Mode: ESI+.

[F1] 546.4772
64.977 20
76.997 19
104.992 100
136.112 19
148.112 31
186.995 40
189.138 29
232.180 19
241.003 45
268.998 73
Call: Fragments with one fitting formula: 136.112 C9H14N+. Formula: undetermined. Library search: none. Elutes at 21.8 min.

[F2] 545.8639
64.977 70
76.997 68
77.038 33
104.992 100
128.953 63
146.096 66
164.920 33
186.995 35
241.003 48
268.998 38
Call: Formula: undetermined. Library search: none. Elutes at 21.8 min.

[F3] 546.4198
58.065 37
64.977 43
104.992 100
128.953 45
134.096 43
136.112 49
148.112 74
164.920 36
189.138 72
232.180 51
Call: Formula: undetermined. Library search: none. Elutes at 21.9 min.

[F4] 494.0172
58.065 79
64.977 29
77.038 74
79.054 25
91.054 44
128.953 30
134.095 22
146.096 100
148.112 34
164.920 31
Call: Fragments with one fitting formula: 91.054 C7H7+. Possible markers: 91.054 (benzyl or tropylium). Formula: undetermined. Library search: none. Elutes at 22.0 min.

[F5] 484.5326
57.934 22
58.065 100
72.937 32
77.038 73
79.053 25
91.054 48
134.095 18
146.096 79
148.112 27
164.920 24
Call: Fragments with one fitting formula: 91.054 C7H7+. Possible markers: 91.054 (benzyl or tropylium). Formula: undetermined. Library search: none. Elutes at 22.1 min.

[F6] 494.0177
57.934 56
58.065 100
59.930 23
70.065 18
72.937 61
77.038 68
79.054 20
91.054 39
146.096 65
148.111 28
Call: Fragments with one fitting formula: 91.054 C7H7+. Possible markers: 91.054 (benzyl or tropylium). Formula: undetermined. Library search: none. Elutes at 22.1 min.

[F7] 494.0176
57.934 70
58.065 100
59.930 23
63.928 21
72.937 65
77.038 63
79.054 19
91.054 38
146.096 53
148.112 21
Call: Fragments with one fitting formula: 91.054 C7H7+. Possible markers: 91.054 (benzyl or tropylium). Formula: undetermined. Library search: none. Elutes at 22.2 min.

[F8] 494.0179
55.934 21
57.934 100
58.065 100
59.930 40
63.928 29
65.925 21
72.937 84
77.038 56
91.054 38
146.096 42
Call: Fragments with one fitting formula: 91.054 C7H7+. Possible markers: 91.054 (benzyl or tropylium). Formula: undetermined. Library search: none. Elutes at 22.2 min.

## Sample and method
Organism listed for the study: Water
Preparation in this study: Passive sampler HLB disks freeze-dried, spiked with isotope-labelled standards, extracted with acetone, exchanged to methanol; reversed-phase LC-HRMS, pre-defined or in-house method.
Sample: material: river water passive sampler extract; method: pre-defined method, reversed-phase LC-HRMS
